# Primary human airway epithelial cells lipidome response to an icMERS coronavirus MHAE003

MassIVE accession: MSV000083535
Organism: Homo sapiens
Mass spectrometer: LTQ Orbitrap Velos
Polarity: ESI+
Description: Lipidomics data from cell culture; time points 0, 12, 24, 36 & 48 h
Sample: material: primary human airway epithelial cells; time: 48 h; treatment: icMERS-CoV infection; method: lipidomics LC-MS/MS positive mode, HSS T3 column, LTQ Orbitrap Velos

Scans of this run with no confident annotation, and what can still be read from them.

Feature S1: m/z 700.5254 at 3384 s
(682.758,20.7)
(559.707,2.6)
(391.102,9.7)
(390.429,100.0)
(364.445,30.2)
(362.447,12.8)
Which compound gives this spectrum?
Best ion formula, uncertain: C39H75NO7P+. A better scan would help confirm this.

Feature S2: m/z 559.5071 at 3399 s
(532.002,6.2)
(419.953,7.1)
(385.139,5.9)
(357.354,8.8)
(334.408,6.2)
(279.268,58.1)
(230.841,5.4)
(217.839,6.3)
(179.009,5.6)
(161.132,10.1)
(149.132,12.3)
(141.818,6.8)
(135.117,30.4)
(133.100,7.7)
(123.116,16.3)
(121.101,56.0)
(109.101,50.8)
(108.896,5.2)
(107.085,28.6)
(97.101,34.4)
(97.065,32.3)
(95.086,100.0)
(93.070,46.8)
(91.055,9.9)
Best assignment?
Best ion formula, uncertain: C37H67O3+.
Peaks: 357.354 C26H45+; 279.268 C19H35O+; 161.132 C12H17+; 149.132 C11H17+; 135.117 C10H15+; 133.100 C10H13+; 123.116 C9H15+; 121.101 C9H13+; 109.101 C8H13+; 107.085 C8H11+; 97.101 C7H13+; 97.065 C6H9O+; 95.086 C7H11+; 93.070 C7H9+; 91.055 C7H7+

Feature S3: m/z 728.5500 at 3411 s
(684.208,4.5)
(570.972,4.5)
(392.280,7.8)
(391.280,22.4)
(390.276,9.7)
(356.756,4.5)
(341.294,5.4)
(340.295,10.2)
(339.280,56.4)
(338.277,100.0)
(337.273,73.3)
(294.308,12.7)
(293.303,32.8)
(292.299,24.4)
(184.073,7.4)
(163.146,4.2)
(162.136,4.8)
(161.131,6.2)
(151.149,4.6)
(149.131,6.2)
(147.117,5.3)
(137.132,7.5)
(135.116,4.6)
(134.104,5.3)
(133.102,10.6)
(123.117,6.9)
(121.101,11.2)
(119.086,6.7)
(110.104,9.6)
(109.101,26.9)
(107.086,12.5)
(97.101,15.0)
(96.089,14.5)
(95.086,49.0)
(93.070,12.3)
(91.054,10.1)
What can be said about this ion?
Low-mass fragments fit 147.117 C11H15+, 137.132 C10H17+, 133.102 C10H13+, 123.117 C9H15+, 121.101 C9H13+, 119.086 C9H11+, 109.101 C8H13+, 107.086 C8H11+, 97.101 C7H13+, 95.086 C7H11+, 93.070 C7H9+, 91.054 C7H7+. No confident formula. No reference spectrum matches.

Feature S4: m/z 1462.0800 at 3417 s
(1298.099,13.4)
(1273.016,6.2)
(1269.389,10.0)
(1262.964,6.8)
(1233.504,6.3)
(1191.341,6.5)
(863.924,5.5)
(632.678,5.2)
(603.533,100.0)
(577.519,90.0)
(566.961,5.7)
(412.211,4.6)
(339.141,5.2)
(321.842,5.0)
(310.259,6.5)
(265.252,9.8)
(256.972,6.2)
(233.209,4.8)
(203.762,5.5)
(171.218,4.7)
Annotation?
Best ion formula, uncertain: C78H156N2NaO16P2+. Another ion of the same compound would help confirm this. Some main peaks are unassigned, so the spectrum may be mixed.

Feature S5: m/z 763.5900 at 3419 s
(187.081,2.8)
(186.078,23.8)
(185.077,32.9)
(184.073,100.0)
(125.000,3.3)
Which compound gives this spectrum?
Best ion formula, uncertain: C41H84N2O8P+.
Peaks: 184.073 C5H15NO4P+

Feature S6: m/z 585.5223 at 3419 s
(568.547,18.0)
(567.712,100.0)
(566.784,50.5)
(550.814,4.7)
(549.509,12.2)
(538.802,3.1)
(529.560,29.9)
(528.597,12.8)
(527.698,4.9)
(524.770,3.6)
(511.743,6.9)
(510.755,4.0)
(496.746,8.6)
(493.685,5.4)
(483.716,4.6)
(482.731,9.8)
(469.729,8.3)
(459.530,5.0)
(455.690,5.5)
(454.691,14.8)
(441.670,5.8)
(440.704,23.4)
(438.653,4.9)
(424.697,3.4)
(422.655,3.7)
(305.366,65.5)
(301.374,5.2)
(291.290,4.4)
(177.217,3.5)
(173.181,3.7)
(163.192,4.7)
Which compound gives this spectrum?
Best ion formula, uncertain: C39H69O3+. Another ion of the same compound would help confirm this. Some main peaks are unassigned, so the spectrum may be mixed.

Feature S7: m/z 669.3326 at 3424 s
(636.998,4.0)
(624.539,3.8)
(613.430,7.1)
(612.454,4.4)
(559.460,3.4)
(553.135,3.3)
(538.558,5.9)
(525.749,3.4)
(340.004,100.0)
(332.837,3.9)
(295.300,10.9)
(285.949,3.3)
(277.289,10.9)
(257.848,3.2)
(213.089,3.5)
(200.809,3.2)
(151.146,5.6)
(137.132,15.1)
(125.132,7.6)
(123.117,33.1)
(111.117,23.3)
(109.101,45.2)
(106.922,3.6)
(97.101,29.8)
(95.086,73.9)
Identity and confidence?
Low-mass fragments fit 137.132 C10H17+, 125.132 C9H17+, 123.117 C9H15+, 111.117 C8H15+, 109.101 C8H13+, 97.101 C7H13+, 95.086 C7H11+. No confident formula. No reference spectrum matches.

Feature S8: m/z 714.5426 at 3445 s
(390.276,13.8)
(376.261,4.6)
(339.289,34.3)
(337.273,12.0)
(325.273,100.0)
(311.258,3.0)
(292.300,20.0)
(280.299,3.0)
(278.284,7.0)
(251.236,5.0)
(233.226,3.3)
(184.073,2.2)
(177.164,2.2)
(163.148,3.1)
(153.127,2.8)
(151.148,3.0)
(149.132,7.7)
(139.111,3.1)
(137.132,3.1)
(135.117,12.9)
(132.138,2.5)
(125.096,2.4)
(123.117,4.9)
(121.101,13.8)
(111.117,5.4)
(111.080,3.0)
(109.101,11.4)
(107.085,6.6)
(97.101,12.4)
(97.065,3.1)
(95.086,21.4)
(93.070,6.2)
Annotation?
Likely formula C40H76NO7P ([M+H]+, ion C40H77NO7P+). Likely class: Glycerophospholipids.
Peaks: 339.289 C21H39O3+; 337.273 C21H37O3+; 325.273 C20H37O3+; 292.300 C20H38N+; 278.284 C19H36N+; 251.236 C17H31O+; 149.132 C11H17+; 135.117 C10H15+; 123.117 C9H15+; 121.101 C9H13+; 111.117 C8H15+; 109.101 C8H13+; 107.085 C8H11+; 97.101 C7H13+; 95.086 C7H11+; 93.070 C7H9+

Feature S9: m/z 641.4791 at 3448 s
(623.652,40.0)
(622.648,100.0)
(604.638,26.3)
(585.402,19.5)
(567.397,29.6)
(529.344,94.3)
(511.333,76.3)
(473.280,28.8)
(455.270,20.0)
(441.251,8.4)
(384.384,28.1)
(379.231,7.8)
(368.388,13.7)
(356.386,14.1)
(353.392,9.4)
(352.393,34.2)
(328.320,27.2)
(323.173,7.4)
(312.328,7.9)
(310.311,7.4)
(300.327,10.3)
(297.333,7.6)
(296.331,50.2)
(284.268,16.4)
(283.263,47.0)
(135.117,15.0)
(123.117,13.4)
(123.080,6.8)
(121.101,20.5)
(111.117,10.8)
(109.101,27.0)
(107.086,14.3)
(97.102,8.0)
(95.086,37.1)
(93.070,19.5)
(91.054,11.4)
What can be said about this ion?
Low-mass fragments fit 135.117 C10H15+, 123.117 C9H15+, 121.101 C9H13+, 111.117 C8H15+, 109.101 C8H13+, 107.086 C8H11+, 97.102 C7H13+, 95.086 C7H11+, 93.070 C7H9+, 91.054 C7H7+. No confident formula. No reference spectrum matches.

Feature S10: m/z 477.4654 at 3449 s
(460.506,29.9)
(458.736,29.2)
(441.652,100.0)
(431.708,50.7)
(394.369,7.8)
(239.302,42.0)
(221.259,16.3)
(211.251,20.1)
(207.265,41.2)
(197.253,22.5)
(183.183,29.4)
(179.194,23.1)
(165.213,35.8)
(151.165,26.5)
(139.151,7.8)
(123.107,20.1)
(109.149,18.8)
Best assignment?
Composition C32H61O2+; not identified further. A better scan would help confirm this. Some main peaks are unassigned, so the spectrum may be mixed.

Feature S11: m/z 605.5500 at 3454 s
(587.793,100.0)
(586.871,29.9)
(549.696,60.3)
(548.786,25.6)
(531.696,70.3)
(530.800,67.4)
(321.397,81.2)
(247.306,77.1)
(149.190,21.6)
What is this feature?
Composition C39H73O4+; not identified further. A better scan would help confirm this.

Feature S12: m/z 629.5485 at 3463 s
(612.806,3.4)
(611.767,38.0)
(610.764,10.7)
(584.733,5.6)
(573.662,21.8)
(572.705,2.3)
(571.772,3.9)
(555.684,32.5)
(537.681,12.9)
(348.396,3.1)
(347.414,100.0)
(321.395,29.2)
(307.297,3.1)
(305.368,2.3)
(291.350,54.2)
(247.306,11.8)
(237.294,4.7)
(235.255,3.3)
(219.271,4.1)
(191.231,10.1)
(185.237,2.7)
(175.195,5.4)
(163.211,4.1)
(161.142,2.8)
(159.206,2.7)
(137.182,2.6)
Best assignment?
Composition C41H73O4+; not identified further. A better scan would help confirm this.

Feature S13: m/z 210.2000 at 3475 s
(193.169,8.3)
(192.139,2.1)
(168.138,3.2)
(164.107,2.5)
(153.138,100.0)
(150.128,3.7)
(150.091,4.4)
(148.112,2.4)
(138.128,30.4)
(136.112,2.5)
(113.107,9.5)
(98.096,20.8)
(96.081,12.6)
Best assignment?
No confident formula. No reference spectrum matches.

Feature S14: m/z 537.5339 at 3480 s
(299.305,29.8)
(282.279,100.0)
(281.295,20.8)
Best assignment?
[M+H]+ of C34H68N2O2; probably N-[2-(hexadecanoylamino)ethyl]hexadecanamide, CCCCCCCCCCCCCCCC(=O)NCCNC(=O)CCCCCCCCCCCCCCC or a near isomer. Likely class: Fatty Acyls.
Peaks: 299.305 C18H39N2O+; 282.279 C18H36NO+; 281.295 C18H37N2+
Possible structures for C34H68N2O2 [M+H]+ (probability): N-[2-(hexadecanoylamino)ethyl]hexadecanamide, CCCCCCCCCCCCCCCC(=O)NCCNC(=O)CCCCCCCCCCCCCCC: 0.73; 2-hexyl-N-[2-(2-hexyldecanoylamino)ethyl]decanamide, CCCCCCCCC(CCCCCC)C(=O)NCCNC(=O)C(CCCCCC)CCCCCCCC: 0.04; other: 0.23

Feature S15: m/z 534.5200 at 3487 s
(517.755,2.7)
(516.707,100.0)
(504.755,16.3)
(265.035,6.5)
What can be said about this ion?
Composition C35H68NO2+; not identified further. A better scan would help confirm this. Some main peaks are unassigned, so the spectrum may be mixed.

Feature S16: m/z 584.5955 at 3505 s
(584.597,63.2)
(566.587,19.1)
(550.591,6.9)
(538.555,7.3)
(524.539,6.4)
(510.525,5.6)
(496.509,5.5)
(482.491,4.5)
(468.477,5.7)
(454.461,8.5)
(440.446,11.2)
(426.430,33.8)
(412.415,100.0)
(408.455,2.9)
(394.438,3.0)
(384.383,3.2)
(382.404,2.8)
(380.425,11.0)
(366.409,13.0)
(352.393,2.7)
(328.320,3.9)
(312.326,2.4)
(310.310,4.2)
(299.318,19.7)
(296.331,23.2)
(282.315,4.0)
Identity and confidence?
Neutral losses: H2O to 566.587. Formula candidates: C37H78NO3+ (score 0.89, explains 100%). If right, neutral C37H77NO3, [M+H]+. Assuming C37H78NO3+: assigned ions: 566.587 C37H76NO2+, 538.555 C35H72NO2+, 524.539 C34H70NO2+, 510.525 C33H68NO2+, 496.509 C32H66NO2+, 482.491 C31H64NO2+, 468.477 C30H62NO2+, 454.461 C29H60NO2+, 440.446 C28H58NO2+, 426.430 C27H56NO2+, 412.415 C26H54NO2+, 380.425 C26H54N+, 366.409 C25H52N+, 310.310 C20H40NO+, 296.331 C20H42N+, 282.315 C19H40N+. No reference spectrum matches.
